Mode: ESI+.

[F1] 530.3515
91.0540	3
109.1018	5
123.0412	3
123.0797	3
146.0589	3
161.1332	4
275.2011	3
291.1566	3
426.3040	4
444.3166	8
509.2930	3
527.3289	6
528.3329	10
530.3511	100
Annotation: Small ions: 109.1018 C8H13+. No confident formula. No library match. tR 5.2 min.

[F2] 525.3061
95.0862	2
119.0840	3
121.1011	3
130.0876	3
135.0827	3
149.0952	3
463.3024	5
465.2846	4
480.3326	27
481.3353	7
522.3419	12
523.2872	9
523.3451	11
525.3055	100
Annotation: Losses from the precursor: C2H4O2 to 465.2846. Small ions: 130.0876 C6H12NO2+, 95.0862 C7H11+. No confident formula. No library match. tR 4.5 min.

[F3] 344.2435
100.0751	7	C5H10NO+
101.0596	8	C5H9O2+
151.1106	12	C10H15O+ (loss of C8H19NO4)
154.1217	8	C9H16NO+ (loss of C9H18O4)
168.1390	8	C10H18NO+ (loss of C8H16O4)
172.1337	11	C9H18NO2+ (loss of C9H16O3)
240.1956	10	C14H26NO2+ (loss of C4H8O3)
250.1794	28	C15H24NO2+ (loss of C3H10O3)
272.1856	13	C14H26NO4+ (loss of C4H8O)
286.2011	100	C15H28NO4+ (loss of C3H6O)
287.2054	8
290.2113	12	C18H28NO2+ (loss of 3 H2O)
308.2220	17	C18H30NO3+ (loss of 2 H2O)
326.2084	12
Annotation: Best ion formula, uncertain: C18H34NO5+. Confidence 0.65. tR 3.4 min.

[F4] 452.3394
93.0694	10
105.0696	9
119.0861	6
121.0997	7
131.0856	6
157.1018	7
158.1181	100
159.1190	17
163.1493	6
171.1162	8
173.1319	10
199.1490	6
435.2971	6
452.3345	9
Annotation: Tentative formulas, best first: C23H50NO5S+ 0.54; C26H46NO5+ 0.11. If C23H50NO5S+: peaks explained: 173.1319 C13H17+, 171.1162 C13H15+, 163.1493 C12H19+, 158.1181 C8H16NO2+, 157.1018 C12H13+, 131.0856 C10H11+, 121.0997 C9H13+, 119.0861 C9H11+, 105.0696 C8H9+, 93.0694 C7H9+. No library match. tR 5.2 min.

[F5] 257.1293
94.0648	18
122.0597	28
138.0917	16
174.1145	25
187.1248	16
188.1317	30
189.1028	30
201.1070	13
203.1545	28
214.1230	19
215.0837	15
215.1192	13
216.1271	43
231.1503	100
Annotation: Losses from the precursor: C2H2O to 215.1192, C3H6 to 215.0837, HNCO to 214.1230. No confident formula. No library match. tR 4.6 min.

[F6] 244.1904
83.0465	10
84.0801	100	C5H10N+ (loss of C8H16O3)
97.0649	6	C6H9O+ (loss of C7H17NO2)
100.0737	8	C5H10NO+ (loss of C8H16O2)
101.0602	33	C5H9O2+ (loss of C8H17NO)
105.0703	10	C8H9+ (loss of C5H17NO3)
107.0836	8	C8H11+ (loss of C5H15NO3)
109.0643	6	C7H9O+ (loss of C6H17NO2)
112.0755	59	C6H10NO+ (loss of C7H16O2)
113.0784	7
121.0985	9
130.0850	35	C6H12NO2+ (loss of C7H14O)
131.0873	6
133.1013	5	C10H13+ (loss of C3H13NO3)
Annotation: Ion C13H26NO3+, likely [M+H]+ of C13H25NO3; structure open. Confidence 0.82. tR 3.2 min.

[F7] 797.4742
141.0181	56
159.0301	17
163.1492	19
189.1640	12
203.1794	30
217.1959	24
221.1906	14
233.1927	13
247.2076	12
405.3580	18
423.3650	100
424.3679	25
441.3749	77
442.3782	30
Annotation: Small ions: 163.1492 C12H19+. No confident formula. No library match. tR 5.4 min.

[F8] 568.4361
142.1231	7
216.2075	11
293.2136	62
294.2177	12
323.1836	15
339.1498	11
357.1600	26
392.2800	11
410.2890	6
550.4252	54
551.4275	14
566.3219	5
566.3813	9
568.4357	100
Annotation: Losses from the precursor: H2O to 550.4252. No confident formula. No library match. tR 4.9 min.

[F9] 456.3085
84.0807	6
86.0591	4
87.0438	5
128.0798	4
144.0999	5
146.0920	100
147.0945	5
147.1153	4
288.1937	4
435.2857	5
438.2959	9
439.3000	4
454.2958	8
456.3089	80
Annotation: Tentative formulas, best first: C21H47NO7P+ 0.71; C23H42N3O6+ 0.12. If right, neutral C21H46NO7P, [M+H]+. If C21H47NO7P+: assigned ions: 438.2959 C21H45NO6P+, 147.1153 C11H15+, 144.0999 C7H14NO2+, 87.0438 C4H7O2+, 86.0591 C4H8NO+, 84.0807 C5H10N+. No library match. tR 4.1 min.

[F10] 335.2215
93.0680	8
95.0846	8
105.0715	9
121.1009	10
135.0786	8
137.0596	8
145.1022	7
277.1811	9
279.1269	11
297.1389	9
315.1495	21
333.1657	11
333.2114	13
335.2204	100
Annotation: Best ion formula, uncertain: C20H31O4+. tR 5.3 min.

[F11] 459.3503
95.0857	50	C7H11+
107.0853	57	C8H11+
119.0848	66	C9H11+
133.1000	54	C10H13+
145.1011	57	C11H13+
147.1177	64	C11H15+
159.1172	66	C12H15+
161.1335	62	C12H17+
175.1501	83
177.1651	100	C13H21+
185.1349	57
187.1487	62	C14H19+
189.1640	78	C14H21+
201.1646	58	C15H21+
Annotation: Best ion formula, uncertain: C29H47O4+. Confidence 0.83. tR 5.5 min.

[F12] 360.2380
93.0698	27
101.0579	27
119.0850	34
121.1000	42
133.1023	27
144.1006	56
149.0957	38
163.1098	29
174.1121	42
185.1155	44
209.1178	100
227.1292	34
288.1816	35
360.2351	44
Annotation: Tentative formulas, best first: C18H34NO6+ 0.62. If C18H34NO6+: peaks explained: 288.1816 C14H26NO5+, 185.1155 C10H17O3+, 174.1121 C8H16NO3+, 163.1098 C11H15O+, 149.0957 C10H13O+, 144.1006 C7H14NO2+, 133.1023 C10H13+, 121.1000 C9H13+, 119.0850 C9H11+, 101.0579 C5H9O2+, 93.0698 C7H9+. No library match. tR 3.3 min.

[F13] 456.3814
142.0862	6	C7H12NO2+
142.1223	11	C8H16NO+
144.1022	12	C7H14NO2+
160.0970	10	C7H14NO3+
171.1482	6	C9H19N2O+
187.1475	6	C14H19+
216.2081	6
280.2274	8	C17H30NO2+ (loss of C8H20N2O2)
298.2393	100	C17H32NO3+ (loss of C8H18N2O)
299.2427	16
438.3684	6	C25H48N3O3+ (loss of H2O)
439.3555	52	C25H47N2O4+ (loss of NH3)
440.3592	14
456.3817	67	C25H50N3O4+ precursor
Annotation: Ion C25H50N3O4+, likely [M+H]+ of C25H49N3O4; structure open. Likely class: Fatty Acyls. Confidence 0.82. tR 4.6 min.

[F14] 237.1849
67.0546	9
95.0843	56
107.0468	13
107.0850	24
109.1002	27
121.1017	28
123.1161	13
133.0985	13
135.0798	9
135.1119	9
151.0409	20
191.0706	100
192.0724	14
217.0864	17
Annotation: Best ion formula, uncertain: C15H25O2+. Much of the strong signal is not assigned to this ion. tR 3.5 min.

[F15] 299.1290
107.0490	31	C7H7O+ (loss of C11H12O3)
119.0485	91	C8H7O+ (loss of C10H12O3)
133.0639	44	C9H9O+ (loss of C9H10O3)
147.0435	100	C9H7O2+ (loss of C9H12O2)
179.0827	28
207.0804	39	C15H11O+ (loss of C3H8O3)
211.0752	82	C14H11O2+ (loss of C4H8O2)
225.0897	85	C15H13O2+ (loss of C3H6O2)
245.0951	33	C18H13O+ (loss of 3 H2O)
248.0828	61
251.0995	27
253.0860	34	C16H13O3+ (loss of C2H6O)
263.1058	45	C18H15O2+ (loss of 2 H2O)
269.1063	44
Annotation: Ion C18H19O4+, likely [M+H]+ of C18H18O4; structure open. Confidence 0.74. tR 3.7 min.

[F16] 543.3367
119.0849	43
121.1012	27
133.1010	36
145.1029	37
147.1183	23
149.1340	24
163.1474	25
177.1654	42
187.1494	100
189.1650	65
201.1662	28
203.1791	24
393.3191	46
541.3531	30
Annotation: No confident formula. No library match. tR 5.8 min.

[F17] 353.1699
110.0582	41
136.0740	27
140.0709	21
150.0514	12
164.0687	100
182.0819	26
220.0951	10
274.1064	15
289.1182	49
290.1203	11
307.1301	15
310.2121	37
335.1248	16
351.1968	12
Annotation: Best ion formula, uncertain: C20H26NaO4+. Another ion of the same compound would help confirm this. Much of the strong signal is not assigned to this ion. tR 2.9 min.

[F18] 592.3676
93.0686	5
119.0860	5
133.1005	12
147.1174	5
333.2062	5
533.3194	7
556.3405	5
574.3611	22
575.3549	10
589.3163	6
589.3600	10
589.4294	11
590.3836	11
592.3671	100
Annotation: Losses from the precursor: H2O to 574.3611. No confident formula. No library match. tR 5.6 min.

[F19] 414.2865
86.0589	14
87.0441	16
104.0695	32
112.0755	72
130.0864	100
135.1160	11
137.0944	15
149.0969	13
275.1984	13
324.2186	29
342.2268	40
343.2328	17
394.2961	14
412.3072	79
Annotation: Small ions: 104.0695 C4H10NO2+, 87.0441 C4H7O2+, 86.0589 C4H8NO+. No confident formula. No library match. tR 4.2 min.

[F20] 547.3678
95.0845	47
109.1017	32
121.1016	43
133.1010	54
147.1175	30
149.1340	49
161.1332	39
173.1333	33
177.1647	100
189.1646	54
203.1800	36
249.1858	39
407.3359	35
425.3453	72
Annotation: Small ions: 121.1016 C9H13+, 109.1017 C8H13+. No confident formula. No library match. tR 5.8 min.

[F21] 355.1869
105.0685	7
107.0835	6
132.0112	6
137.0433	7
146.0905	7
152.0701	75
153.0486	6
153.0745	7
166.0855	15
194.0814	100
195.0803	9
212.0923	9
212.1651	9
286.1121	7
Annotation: Tentative formulas, best first: C17H27N2O6+ 0.10. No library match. tR 3.4 min.

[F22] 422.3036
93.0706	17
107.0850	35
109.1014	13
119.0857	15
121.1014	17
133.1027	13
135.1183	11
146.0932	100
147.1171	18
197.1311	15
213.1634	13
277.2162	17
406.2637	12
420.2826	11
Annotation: Small ions: 135.1183 C10H15+, 121.1014 C9H13+, 109.1014 C8H13+, 93.0706 C7H9+. No confident formula. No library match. tR 5.1 min.

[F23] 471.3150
119.0856	51	C9H11+
121.1009	46	C9H13+
133.1016	46	C10H13+
145.1029	49
147.1172	70	C11H15+
149.1336	61	C11H17+
159.1168	60	C12H15+
161.1321	49	C12H17+
173.1333	100	C13H17+
175.1493	73	C13H19+
185.1330	56	C14H17+
187.1494	62	C14H19+
189.1657	81
471.3141	42	C29H43O5+ precursor
Annotation: Best ion formula, uncertain: C29H43O5+. A better scan would help confirm this. Confidence 0.85. tR 5.7 min.

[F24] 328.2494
93.0691	80	C7H9+
95.0853	75	C7H11+
105.0690	60	C8H9+
107.0852	74	C8H11+
121.1008	69	C9H13+
123.0807	84	C8H11O+
131.0853	64	C10H11+ (loss of C8H23NO4)
135.1160	74	C10H15+ (loss of C8H19NO4)
145.1022	52	C11H13+ (loss of C7H21NO4)
147.1160	56	C11H15+ (loss of C7H19NO4)
149.1319	51	C11H17+ (loss of C7H17NO4)
159.1169	59	C12H15+ (loss of C6H19NO4)
195.1395	64	C12H19O2+ (loss of C6H15NO2)
291.1966	100
Annotation: Best ion formula, uncertain: C18H34NO4+. Confidence 0.59. tR 4.1 min.

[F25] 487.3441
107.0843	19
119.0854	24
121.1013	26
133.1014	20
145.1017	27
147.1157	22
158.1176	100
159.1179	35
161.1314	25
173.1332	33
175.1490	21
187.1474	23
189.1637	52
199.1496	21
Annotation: Small ions: 121.1013 C9H13+. No confident formula. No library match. tR 4.1 min.

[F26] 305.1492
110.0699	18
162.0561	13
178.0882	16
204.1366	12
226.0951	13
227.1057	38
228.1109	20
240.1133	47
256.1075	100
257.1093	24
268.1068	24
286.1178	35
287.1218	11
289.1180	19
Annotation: Best ion formula, uncertain: C16H21N2O4+. A better scan would help confirm this. tR 3.1 min.

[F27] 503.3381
119.0850	49	C9H11+
145.1009	67	C11H13+
147.1172	52	C11H15+
161.1332	49	C12H17+
171.1179	92	C13H15+
173.1338	72	C13H17+
185.1324	51	C14H17+
199.1484	51	C15H19+
201.1648	52	C15H21+
211.1481	66	C16H19+
213.1639	96	C16H21+
439.3221	51	C29H43O3+ (loss of CH2O2 + H2O)
501.2883	47
501.3283	100
Annotation: Best ion formula, uncertain: C30H47O6+. Confidence 0.83. tR 5.0 min.

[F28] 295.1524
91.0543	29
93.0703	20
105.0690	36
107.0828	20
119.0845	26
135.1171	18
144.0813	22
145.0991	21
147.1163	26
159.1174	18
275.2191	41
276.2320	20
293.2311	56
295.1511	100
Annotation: Small ions: 135.1171 C10H15+, 93.0703 C7H9+. No confident formula. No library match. tR 4.3 min.

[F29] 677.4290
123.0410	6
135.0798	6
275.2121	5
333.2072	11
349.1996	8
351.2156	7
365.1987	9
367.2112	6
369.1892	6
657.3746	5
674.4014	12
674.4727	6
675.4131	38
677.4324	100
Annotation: Tentative formulas, best first: C37H62N2O7P+ 0.08. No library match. tR 5.6 min.

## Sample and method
Species: Ceratotherium simum simum
MS platform: maXis
Study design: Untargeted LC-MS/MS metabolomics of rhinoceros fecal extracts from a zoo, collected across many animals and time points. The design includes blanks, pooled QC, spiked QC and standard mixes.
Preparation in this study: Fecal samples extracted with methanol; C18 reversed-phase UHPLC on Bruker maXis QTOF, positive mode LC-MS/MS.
Material: feces
Method: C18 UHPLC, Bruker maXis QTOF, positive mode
Extract: methanol
Dataset: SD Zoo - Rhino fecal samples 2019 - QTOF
Tags: rhino, transition, fecal metabolome
MassIVE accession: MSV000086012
